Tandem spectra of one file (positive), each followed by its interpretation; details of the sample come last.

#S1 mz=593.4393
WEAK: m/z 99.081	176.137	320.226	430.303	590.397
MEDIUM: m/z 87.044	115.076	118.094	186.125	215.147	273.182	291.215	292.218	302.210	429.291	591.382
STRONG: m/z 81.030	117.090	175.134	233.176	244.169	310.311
Small ions: 115.076 C6H11O2+, 87.044 C4H7O2+. Observed at 9.1 min.

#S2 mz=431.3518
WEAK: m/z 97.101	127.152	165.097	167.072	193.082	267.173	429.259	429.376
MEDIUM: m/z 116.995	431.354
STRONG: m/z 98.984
Tentative composition C28H47O3+. This scan alone may not settle the call. Some main peaks are unassigned, so the spectrum may be mixed. Observed at 9.1 min.

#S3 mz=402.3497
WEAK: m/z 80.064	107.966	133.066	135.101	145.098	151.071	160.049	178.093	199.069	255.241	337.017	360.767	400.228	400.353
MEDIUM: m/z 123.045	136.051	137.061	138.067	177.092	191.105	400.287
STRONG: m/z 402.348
Small ions: 137.061 C8H9O2+, 135.101 C6H15O3+. Observed at 9.1 min.

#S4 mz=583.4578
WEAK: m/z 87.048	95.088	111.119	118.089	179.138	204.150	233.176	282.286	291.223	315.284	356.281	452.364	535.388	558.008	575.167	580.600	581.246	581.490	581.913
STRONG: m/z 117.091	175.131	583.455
Small ions: 117.091 C6H13O2+. Observed at 9.1 min.

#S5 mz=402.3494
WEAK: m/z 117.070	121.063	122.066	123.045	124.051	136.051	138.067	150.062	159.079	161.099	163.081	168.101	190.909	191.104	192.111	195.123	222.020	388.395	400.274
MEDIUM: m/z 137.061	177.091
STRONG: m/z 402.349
Small ions: 123.045 C7H7O2+, 117.070 C9H9+. Observed at 9.1 min.

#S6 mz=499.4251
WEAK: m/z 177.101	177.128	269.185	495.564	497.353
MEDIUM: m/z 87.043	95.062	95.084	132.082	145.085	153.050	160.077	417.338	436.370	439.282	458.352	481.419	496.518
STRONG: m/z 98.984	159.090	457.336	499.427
The ion is C32H55N2O2+. This scan alone may not settle the call. Observed at 9.1 min.

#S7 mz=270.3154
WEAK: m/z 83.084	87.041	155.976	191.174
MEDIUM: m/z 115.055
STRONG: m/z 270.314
The ion is C18H40N+. Observed at 9.2 min.

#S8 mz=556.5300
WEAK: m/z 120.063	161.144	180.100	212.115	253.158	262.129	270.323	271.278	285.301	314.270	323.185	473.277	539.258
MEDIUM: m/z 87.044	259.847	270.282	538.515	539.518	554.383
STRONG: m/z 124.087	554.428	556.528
The ion is C34H70NO4+. This scan alone may not settle the call. Observed at 9.2 min.

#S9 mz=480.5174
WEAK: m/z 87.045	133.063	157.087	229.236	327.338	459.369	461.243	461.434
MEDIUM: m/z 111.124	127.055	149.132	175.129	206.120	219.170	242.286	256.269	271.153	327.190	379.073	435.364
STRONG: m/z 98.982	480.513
Small ions: 149.132 C11H17+, 127.055 C10H7+, 87.045 C4H7O2+. Observed at 9.3 min.

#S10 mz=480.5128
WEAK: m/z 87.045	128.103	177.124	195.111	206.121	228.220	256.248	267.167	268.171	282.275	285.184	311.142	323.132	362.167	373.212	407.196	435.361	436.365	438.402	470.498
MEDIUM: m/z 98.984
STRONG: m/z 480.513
Tentative composition C32H66NO+. This scan alone may not settle the call. Observed at 9.3 min.

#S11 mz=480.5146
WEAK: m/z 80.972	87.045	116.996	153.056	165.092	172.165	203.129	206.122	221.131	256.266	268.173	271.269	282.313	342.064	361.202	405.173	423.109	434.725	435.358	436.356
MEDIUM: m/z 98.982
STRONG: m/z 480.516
Tentative composition C32H66NO+. This scan alone may not settle the call. Observed at 9.3 min.

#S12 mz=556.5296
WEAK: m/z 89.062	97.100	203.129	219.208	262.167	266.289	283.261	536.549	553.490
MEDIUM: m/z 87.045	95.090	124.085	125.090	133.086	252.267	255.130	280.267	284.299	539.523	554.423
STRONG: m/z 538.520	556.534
The ion is C34H70NO4+. Observed at 9.3 min.

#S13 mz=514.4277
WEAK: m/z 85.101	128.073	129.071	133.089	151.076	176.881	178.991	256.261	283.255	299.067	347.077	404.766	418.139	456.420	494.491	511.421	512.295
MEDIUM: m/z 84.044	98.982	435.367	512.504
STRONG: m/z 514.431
Small ions: 85.101 C6H13+, 84.044 C4H6NO+. Often a marker: 84.044 (glutamate or glutamine fragment); isomers are possible. Observed at 9.3 min.

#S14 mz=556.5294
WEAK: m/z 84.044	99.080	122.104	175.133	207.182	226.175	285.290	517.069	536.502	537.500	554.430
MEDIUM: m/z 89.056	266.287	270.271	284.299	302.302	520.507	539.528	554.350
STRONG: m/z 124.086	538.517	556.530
Tentatively the lipid Cer 34:0;O3 (C34H69NO4, [M+H]+). Observed at 9.3 min.

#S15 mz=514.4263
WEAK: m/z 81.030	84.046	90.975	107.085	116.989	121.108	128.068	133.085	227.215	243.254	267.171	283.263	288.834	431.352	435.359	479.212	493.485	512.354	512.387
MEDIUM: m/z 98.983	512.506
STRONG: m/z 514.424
Tentative composition C33H56NO3+. This scan alone may not settle the call. Observed at 9.3 min.

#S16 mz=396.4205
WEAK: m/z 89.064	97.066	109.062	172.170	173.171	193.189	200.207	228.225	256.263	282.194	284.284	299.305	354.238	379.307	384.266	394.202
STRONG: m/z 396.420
Tentative composition C26H54NO+. This scan alone may not settle the call. Observed at 9.3 min.

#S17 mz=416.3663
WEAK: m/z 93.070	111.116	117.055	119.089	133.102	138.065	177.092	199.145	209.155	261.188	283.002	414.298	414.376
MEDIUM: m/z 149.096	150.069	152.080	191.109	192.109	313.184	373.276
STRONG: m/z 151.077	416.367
Small ions: 117.055 C5H9O3+, 93.070 C7H9+. Observed at 9.3 min.

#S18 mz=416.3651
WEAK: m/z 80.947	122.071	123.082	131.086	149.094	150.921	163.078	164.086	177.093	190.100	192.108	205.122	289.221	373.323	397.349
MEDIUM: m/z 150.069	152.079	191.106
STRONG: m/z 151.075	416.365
Formula candidates: C24H51NO2P+ (score 0.25, explains 52%). Observed at 9.4 min.

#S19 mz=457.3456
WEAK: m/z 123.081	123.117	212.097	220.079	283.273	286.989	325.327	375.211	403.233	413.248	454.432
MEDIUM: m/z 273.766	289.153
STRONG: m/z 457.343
Tentative composition C28H45N2O3+. This scan alone may not settle the call. Observed at 9.4 min.

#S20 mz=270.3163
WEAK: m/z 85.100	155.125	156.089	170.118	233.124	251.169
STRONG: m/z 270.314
The ion is C18H40N+. Observed at 9.5 min.

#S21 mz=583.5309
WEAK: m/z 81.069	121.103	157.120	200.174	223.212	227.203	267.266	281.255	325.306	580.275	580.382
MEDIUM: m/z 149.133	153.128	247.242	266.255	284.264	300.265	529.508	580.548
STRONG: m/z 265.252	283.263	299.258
C36H71O5+; most likely C36H70O5 as [M+H]+. No structure assigned. Class: Fatty Acyls. Observed at 9.5 min.
Ranked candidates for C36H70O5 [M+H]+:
  12-(7-hydroxyoctadecanoyloxy)octadecanoic acid, CCCCCCCCCCCC(O)CCCCCC(=O)OC(CCCCCC)CCCCCCCCCCC(=O)O 0.14
  12-(12-hydroxyoctadecanoyloxy)octadecanoic acid, CCCCCCC(O)CCCCCCCCCCC(=O)OC(CCCCCC)CCCCCCCCCCC(=O)O 0.09
  not listed 0.77
Peak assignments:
  81.069 C6H9+
  149.133 C11H17+
  153.128 C10H17O+
  247.242 C18H31+
  265.252 C18H33O+
  283.263 C18H35O2+
  299.258 C18H35O3+

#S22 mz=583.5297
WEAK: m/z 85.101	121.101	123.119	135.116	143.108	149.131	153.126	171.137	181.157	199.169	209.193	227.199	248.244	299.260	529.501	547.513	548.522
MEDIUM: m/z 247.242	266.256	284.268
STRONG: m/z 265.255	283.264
C36H71O5+; most likely C36H70O5 as [M+H]+. No structure assigned. This scan alone may not settle the call. Observed at 9.5 min.
Ranked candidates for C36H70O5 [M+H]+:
  12-(7-hydroxyoctadecanoyloxy)octadecanoic acid, CCCCCCCCCCCC(O)CCCCCC(=O)OC(CCCCCC)CCCCCCCCCCC(=O)O 0.31
  12-(12-hydroxyoctadecanoyloxy)octadecanoic acid, CCCCCCC(O)CCCCCCCCCCC(=O)OC(CCCCCC)CCCCCCCCCCC(=O)O 0.17
  4-(12-hydroxyoctadecanoyloxy)octadecanoic acid, CCCCCCCCCCCCCCC(CCC(=O)O)OC(=O)CCCCCCCCCCC(O)CCCCCC 0.04
  not listed 0.48
Peak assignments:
  85.101 C6H13+
  121.101 C9H13+
  135.116 C10H15+
  143.108 C8H15O2+
  199.169 C12H23O2+
  247.242 C18H31+
  283.264 C18H35O2+
  299.260 C18H35O3+
  529.501 C36H65O2+

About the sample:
Organism: Homo sapiens
Instrument: maXis
Study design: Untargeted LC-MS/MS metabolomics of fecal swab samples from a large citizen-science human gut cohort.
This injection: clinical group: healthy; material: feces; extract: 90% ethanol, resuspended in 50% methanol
Title: AmericanGut3K dataset
Tags: Fecal
